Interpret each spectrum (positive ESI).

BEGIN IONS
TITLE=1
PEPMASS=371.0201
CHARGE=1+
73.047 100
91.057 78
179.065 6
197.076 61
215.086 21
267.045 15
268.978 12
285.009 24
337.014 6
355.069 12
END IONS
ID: Reads as siloxane background ion. The spectrum may be mixed. Elutes at 1.7 min. CE 35.

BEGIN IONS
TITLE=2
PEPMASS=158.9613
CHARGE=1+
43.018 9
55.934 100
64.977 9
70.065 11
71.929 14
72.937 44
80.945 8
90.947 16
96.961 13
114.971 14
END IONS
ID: Reads as inorganic or metal-containing ion. Elutes at 1.7 min. CE 35.

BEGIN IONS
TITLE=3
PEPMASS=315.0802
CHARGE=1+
57.988 6
59.954 7
74.946 7
91.054 11 C7H7+
117.070 24 C9H9+
182.042 25 C6H9NNaO4+
183.882 9
192.093 7
199.158 6
315.080 100 C10H16N2NaO8+ precursor
END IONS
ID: [M+Na]+ of C10H16N2O8; best candidate, uncertain: EDTA, O=C(O)CN(CCN(CC(=O)O)CC(=O)O)CC(=O)O. A better scan would help confirm this. Elutes at 1.7 min. CE 35.
Possible structures for C10H16N2O8 [M+Na]+ (probability): EDTA, O=C(O)CN(CCN(CC(=O)O)CC(=O)O)CC(=O)O: 0.58 | none of these: 0.42

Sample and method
Organism or sample type: Homo sapiens
MS platform: Thermo Orbitrap Fusion Lumos Tribrid
Time: day 28 after CAR T infusion
Clinical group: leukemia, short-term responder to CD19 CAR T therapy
Treatment: CD19 CAR T cell therapy
Material: bone marrow serum
Method: reversed-phase positive
This injection: outcome: Short term responders
Data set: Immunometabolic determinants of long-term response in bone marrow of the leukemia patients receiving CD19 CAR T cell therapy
